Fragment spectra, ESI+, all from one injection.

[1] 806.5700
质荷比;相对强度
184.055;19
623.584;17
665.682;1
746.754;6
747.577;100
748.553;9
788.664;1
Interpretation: Best ion formula, uncertain: C46H81NO8P+. Observed at 3251 s.

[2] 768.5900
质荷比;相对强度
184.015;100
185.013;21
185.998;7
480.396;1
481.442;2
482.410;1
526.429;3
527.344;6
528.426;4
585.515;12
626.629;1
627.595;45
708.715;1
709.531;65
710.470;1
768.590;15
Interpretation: Best ion formula, uncertain: C44H83NO7P+. This scan alone may not settle the call. Observed at 3257 s.

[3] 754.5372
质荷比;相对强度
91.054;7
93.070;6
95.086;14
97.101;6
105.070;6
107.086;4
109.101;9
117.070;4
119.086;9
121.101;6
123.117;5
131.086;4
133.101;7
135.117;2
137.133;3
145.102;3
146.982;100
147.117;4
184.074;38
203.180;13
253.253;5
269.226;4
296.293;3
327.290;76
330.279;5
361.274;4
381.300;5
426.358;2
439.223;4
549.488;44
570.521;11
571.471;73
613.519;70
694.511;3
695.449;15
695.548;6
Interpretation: The ion is C42H77NO8P+. Observed at 3258 s.
Peak assignments: m/z 91.054 C7H7+ | m/z 93.070 C7H9+ | m/z 95.086 C7H11+ | m/z 97.101 C7H13+ | m/z 105.070 C8H9+ | m/z 109.101 C8H13+ | m/z 119.086 C9H11+ | m/z 121.101 C9H13+ | m/z 123.117 C9H15+ | m/z 133.101 C10H13+ | m/z 184.074 C5H15NO4P+ | m/z 203.180 C15H23+ | m/z 253.253 C17H33O+ | m/z 327.290 C20H39O3+ | m/z 330.279 C22H36NO+ | m/z 381.300 C23H41O4+ | m/z 549.488 C35H65O4+ | m/z 571.471 C37H63O4+ | m/z 613.519 C40H69O4+

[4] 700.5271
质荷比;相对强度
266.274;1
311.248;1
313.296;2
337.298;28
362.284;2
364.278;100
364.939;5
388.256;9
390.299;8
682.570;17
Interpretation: The ion is C39H75NO7P+. This scan alone may not settle the call. Observed at 3288 s.
Peak assignments: m/z 390.299 C24H40NO3+

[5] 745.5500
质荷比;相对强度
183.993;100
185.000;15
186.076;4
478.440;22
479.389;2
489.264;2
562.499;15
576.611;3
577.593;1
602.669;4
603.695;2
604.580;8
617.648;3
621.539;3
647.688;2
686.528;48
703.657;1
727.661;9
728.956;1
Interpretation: Tentatively the lipid PC 32:3 (C40H74NO8P, [M+NH4]+). Observed at 3293 s.
Peak assignments: m/z 183.993 C7H5O4P+• | m/z 185.000 C7H6O4P+ | m/z 478.440 C27H61NO3P+

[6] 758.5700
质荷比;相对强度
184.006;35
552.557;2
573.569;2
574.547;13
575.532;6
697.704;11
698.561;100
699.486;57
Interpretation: Tentatively the lipid PC 34:2 (C42H80NO8P, [M+H]+). Observed at 3296 s.

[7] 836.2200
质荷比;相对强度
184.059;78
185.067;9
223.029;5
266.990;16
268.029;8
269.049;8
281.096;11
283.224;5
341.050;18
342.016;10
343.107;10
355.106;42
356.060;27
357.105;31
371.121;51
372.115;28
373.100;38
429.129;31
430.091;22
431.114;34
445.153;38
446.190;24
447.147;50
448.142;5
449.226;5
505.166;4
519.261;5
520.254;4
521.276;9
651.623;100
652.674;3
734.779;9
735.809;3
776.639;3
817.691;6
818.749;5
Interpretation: Likely siloxane background ion. This scan alone may not settle the call. Observed at 3297 s.

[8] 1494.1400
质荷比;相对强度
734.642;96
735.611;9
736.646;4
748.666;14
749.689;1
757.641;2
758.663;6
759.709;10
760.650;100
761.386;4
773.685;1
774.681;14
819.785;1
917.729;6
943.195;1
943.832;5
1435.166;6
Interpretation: Best ion formula, uncertain: C80H164N2NaO16P2+. This ion alone may not settle the call. Much of the strong signal is not assigned to this ion. Observed at 3304 s.

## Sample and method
Organism or sample type: Mus musculus
Mass spectrometer: LTQ Orbitrap Velos
Run details: time: 4 days; method: lipidomics LC-MS/MS positive mode, LTQ Orbitrap Velos; material: lung
Project: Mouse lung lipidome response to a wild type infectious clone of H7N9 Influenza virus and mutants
Keywords: omics, lipidomics, H7N9
Accession: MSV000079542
